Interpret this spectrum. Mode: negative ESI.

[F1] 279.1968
59.0139 8 C2H3O2-
71.0139 3
83.0504 3
99.0817 2
137.0608 3
195.1391 100 C12H19O2- (C5H8O lost)
196.1426 4
217.1238 2
217.1960 6
261.1129 5
261.1860 49 C17H25O2- (H2O lost)
262.1890 4
279.1967 80 C17H27O3- precursor
Annotation: Likely the lipid FA 17:3;O (C17H28O3, [M-H]-).

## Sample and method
MS platform: Q Exactive Orbitrap
